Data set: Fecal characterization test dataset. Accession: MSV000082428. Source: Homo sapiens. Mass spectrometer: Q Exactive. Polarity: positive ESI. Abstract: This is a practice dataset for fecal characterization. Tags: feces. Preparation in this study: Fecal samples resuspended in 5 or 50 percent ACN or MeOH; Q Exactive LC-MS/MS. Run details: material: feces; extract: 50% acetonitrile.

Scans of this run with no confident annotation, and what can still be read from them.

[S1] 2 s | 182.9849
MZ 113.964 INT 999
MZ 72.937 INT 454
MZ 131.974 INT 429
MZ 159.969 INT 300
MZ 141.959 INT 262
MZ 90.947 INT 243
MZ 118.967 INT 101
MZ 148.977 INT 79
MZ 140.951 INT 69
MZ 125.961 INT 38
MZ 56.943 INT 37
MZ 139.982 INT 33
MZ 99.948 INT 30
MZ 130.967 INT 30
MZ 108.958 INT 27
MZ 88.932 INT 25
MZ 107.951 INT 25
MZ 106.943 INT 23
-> Reads as inorganic or metal-containing ion.

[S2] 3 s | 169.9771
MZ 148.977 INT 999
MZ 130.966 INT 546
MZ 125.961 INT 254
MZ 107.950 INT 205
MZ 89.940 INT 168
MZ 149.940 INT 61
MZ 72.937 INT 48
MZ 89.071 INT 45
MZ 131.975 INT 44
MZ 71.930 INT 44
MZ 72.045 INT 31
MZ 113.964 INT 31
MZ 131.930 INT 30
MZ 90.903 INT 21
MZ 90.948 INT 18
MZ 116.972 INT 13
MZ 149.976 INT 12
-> Reads as inorganic or metal-containing ion.

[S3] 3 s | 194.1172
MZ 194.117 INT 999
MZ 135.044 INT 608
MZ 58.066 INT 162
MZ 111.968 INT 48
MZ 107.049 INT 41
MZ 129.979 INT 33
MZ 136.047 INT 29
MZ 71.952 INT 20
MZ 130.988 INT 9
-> Tentatively (4-carboxyphenyl)methyl-trimethylazanium, C[N+](C)(C)Cc1ccc(C(=O)O)cc1 or a related isomer (C11H16NO2, [M]+).
Peak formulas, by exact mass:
  58.066 C3H8N+ (loss of C8H8O2)
  107.049 C7H7O+ (loss of C4H9NO)
  135.044 C8H7O2+ (loss of C3H9N)
  194.117 C11H16NO2+ (precursor)
Chance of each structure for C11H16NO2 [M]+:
  0.35 (4-carboxyphenyl)methyl-trimethylazanium, C[N+](C)(C)Cc1ccc(C(=O)O)cc1
  0.06 (3-carboxyphenyl)methyl-trimethylazanium, C[N+](C)(C)Cc1cccc(C(=O)O)c1
  0.59 none of these

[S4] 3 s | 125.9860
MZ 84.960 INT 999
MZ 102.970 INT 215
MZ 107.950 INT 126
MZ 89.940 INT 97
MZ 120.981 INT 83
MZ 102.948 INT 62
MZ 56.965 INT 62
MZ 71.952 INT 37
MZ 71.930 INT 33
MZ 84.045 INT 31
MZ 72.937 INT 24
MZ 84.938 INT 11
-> Reads as inorganic or metal-containing ion.

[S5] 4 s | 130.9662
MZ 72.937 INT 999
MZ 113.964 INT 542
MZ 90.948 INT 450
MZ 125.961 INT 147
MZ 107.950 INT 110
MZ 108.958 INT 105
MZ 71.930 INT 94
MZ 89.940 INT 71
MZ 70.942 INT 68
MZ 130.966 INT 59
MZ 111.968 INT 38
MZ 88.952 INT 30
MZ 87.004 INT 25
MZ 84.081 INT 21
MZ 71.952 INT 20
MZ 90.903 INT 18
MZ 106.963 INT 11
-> Reads as inorganic or metal-containing ion.

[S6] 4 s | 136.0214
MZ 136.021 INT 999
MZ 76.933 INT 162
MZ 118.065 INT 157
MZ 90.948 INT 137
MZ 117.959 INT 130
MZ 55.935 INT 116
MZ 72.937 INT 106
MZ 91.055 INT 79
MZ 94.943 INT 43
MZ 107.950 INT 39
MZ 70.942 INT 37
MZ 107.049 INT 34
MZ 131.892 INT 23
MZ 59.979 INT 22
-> Reads as inorganic or metal-containing ion.

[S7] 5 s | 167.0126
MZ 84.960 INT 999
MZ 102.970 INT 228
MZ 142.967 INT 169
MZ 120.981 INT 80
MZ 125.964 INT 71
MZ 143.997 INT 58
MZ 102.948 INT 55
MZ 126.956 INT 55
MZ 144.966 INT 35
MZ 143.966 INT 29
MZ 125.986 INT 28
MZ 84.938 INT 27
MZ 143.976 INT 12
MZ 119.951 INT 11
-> Reads as inorganic or metal-containing ion.

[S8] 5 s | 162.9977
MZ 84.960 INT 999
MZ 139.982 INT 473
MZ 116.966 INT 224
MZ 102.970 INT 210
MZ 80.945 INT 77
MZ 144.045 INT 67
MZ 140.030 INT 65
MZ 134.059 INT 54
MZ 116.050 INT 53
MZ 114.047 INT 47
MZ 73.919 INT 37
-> Reads as inorganic or metal-containing ion.

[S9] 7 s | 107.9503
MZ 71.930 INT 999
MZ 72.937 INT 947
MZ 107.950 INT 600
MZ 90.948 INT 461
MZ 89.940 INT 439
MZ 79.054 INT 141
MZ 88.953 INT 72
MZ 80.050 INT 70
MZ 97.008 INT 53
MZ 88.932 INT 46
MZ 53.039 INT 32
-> Reads as inorganic or metal-containing ion.

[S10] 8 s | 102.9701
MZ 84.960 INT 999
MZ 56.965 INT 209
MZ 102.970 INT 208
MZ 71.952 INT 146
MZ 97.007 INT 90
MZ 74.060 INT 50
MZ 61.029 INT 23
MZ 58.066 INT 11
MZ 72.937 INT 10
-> Reads as inorganic or metal-containing ion.

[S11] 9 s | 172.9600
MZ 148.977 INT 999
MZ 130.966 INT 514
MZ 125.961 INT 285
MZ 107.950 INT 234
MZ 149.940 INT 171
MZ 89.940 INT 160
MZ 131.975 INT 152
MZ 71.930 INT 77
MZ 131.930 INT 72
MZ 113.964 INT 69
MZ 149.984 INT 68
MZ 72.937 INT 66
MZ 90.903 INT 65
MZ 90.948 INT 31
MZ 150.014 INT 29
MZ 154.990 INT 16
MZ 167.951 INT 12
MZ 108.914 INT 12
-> Reads as inorganic or metal-containing ion.

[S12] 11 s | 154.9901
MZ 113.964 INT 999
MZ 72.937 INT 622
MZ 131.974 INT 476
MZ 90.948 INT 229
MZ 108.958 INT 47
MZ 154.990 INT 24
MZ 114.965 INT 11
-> Reads as inorganic or metal-containing ion.

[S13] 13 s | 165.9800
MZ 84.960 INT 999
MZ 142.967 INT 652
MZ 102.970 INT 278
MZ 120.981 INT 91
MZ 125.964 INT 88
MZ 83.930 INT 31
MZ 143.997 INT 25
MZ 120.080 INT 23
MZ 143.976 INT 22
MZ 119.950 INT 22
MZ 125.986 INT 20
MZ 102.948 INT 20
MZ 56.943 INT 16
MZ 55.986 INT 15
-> Reads as inorganic or metal-containing ion.

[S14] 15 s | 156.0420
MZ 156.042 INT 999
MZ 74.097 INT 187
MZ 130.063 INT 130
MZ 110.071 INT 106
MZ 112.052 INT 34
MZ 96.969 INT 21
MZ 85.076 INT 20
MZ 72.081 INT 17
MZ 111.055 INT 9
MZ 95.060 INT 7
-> Mass differences fit CO2 to 112.052, C3H9N to 96.969. Fragments with one fitting formula: 72.081 C4H10N+.

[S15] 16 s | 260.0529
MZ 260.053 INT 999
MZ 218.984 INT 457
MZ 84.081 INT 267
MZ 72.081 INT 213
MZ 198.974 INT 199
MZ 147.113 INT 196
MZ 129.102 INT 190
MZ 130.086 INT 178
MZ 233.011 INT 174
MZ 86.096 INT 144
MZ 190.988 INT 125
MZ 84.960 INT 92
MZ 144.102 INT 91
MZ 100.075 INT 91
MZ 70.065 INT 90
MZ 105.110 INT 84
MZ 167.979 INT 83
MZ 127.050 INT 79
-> Best ion formula, uncertain: C6H15NO8P+. The call may need more than this one scan.

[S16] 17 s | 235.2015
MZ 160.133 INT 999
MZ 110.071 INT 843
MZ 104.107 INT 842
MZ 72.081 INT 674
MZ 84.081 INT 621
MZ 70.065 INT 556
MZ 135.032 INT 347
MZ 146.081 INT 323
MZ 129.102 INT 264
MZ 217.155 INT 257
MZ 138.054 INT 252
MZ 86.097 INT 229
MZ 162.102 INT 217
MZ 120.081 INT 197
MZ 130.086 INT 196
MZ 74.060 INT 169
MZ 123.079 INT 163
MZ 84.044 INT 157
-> Fragments with one fitting formula: 160.133 C8H18NO2+, 104.107 C5H14NO+, 86.097 C5H12N+, 74.060 C3H8NO+, 72.081 C4H10N+. Possible markers: 104.107 (choline), 86.097 (leucine or isoleucine immonium).

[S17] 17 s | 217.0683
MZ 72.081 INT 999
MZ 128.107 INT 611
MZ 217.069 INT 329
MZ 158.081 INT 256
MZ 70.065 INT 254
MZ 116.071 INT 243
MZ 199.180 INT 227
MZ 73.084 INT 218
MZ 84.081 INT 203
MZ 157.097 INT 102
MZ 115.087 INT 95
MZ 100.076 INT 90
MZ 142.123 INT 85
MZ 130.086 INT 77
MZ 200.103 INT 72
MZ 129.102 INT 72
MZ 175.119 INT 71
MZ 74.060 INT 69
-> Fragments with one fitting formula: 74.060 C3H8NO+, 70.065 C4H8N+. Possible markers: 70.065 (proline immonium).

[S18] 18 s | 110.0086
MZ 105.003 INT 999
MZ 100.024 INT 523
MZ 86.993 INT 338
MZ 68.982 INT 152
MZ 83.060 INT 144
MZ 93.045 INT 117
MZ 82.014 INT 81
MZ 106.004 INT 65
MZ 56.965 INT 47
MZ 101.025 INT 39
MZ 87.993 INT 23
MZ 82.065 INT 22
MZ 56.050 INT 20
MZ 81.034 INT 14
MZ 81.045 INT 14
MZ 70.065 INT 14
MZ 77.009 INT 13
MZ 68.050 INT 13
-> Reads as magnesium adduct ion (MgC3H4NO2+).

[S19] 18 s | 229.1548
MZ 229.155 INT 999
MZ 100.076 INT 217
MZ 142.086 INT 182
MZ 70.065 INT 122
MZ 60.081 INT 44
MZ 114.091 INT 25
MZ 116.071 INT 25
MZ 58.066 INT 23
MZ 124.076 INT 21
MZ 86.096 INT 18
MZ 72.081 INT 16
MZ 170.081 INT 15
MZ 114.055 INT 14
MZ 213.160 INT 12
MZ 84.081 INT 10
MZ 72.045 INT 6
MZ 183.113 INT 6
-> Tentatively Tmap, CC(C(=O)N1CCCC1C(=O)[O-])[N+](C)(C)C (C11H21N2O3, [M]+). Class: Carboxylic acids and derivatives.
Peak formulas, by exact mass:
  58.066 C3H8N+ (loss of C8H13NO3)
  60.081 C3H10N+ (loss of C8H11NO3)
  70.065 C4H8N+ (loss of C7H13NO3)
  72.081 C4H10N+ (loss of C7H11NO3)
  84.081 C5H10N+ (loss of C6H11NO3)
  86.096 C5H12N+ (loss of C6H9NO3)
  100.076 C5H10NO+ (loss of C6H11NO2)
  114.055 C5H8NO2+ (loss of C6H13NO)
  114.091 C6H12NO+ (loss of C5H9NO2)
  116.071 C5H10NO2+ (loss of C6H11NO)
  124.076 C7H10NO+ (loss of C4H11NO2)
  142.086 C7H12NO2+ (loss of C4H9NO)
  170.081 C8H12NO3+ (loss of C3H9N)
  229.155 C11H21N2O3+ (precursor)
Chance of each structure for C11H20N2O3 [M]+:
  0.68 Tmap, CC(C(=O)N1CCCC1C(=O)[O-])[N+](C)(C)C
  0.32 none of these

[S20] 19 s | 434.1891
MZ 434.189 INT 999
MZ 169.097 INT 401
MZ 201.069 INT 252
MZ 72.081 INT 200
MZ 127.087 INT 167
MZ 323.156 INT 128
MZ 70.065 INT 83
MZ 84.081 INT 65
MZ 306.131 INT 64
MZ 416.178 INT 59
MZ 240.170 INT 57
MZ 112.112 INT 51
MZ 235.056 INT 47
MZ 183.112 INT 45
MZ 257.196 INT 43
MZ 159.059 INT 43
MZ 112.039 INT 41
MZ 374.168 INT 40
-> Likely formula C17H31N5O4S2 ([M+H]+, ion C17H32N5O4S2+). Class: Carboxylic acids and derivatives.
Peak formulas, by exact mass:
  70.065 C4H8N+
  72.081 C4H10N+
  84.081 C5H10N+
  112.039 C5H6NO2+
  112.112 C7H14N+
  127.087 C6H11N2O+
  159.059 C6H11N2OS+
  169.097 C8H13N2O2+
  183.112 C9H15N2O2+
  235.056 C8H15N2O2S2+ (loss of C9H17N3O2)
  240.170 C12H22N3O2+ (loss of C5H10N2O2S2)
  306.131 C12H24N3O2S2+ (loss of C5H8N2O2)
  323.156 C12H27N4O2S2+ (loss of C5H5NO2)
  374.168 C15H28N5O2S2+ (loss of C2H4O2)
  416.178 C17H30N5O3S2+ (loss of H2O)
  434.189 C17H32N5O4S2+ (precursor)

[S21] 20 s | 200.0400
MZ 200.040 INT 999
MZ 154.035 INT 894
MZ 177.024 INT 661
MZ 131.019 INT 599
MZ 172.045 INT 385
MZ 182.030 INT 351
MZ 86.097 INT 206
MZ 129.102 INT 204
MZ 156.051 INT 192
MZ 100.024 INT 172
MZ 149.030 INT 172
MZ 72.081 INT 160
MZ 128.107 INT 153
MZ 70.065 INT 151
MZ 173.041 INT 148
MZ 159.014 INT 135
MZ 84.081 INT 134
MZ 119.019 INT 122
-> Mass differences fit H2O to 182.030, CO to 172.045, CO2 to 156.051, CH2O2 to 154.035.

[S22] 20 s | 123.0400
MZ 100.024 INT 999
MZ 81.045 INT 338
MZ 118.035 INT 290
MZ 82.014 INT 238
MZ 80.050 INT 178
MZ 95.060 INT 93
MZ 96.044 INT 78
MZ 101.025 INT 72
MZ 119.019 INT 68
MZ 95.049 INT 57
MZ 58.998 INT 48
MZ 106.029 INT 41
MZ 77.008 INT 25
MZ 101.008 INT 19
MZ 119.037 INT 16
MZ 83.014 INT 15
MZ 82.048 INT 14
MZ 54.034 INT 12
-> Reads as magnesium adduct ion (MgC4H7N2O+).

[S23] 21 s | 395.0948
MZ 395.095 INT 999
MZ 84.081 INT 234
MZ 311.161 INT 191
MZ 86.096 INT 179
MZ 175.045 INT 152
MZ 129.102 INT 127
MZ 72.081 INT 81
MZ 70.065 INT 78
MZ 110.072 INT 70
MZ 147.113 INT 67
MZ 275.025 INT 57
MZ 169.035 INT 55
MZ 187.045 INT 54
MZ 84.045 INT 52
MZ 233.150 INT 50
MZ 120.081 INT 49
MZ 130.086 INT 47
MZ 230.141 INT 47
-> Fragments with one fitting formula: 147.113 C6H15N2O2+, 130.086 C6H12NO2+, 129.102 C6H13N2O+, 120.081 C8H10N+, 110.072 C5H8N3+, 86.096 C5H12N+, 84.081 C5H10N+, 84.045 C4H6NO+, 72.081 C4H10N+, 70.065 C4H8N+. Possible markers: 120.081 (phenylalanine immonium), 110.072 (histidine immonium), 86.096 (leucine or isoleucine immonium).

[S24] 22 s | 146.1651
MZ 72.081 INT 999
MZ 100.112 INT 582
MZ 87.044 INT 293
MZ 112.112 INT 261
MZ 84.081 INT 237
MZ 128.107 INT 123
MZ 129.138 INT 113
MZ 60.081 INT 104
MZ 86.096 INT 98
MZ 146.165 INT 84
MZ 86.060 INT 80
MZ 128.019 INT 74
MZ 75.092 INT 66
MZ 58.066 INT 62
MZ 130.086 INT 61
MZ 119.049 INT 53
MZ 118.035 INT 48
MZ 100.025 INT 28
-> Tentatively spermidine, NCCCCNCCCN (C7H19N3, [M+H]+).
Peak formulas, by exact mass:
  58.066 C3H8N+ (loss of C4H12N2)
  60.081 C3H10N+ (loss of C4H10N2)
  72.081 C4H10N+ (loss of C3H10N2)
  75.092 C3H11N2+ (loss of C4H9N)
  86.096 C5H12N+ (loss of C2H8N2)
  100.112 C6H14N+ (loss of CH6N2)
  129.138 C7H17N2+ (loss of NH3)
  146.165 C7H20N3+ (precursor)
Chance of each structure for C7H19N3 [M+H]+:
  0.64 spermidine, NCCCCNCCCN
  0.36 none of these

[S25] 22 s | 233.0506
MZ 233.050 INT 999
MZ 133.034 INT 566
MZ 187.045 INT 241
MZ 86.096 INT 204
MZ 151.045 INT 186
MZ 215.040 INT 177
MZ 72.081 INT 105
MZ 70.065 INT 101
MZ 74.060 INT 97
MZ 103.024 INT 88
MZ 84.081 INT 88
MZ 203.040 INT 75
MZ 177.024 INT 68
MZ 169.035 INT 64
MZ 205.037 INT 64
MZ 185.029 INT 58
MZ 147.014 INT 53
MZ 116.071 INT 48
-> Mass differences fit H2O to 215.040, CH2O to 203.040, CH2O2 to 187.045, CH2O2 + H2O to 169.035.
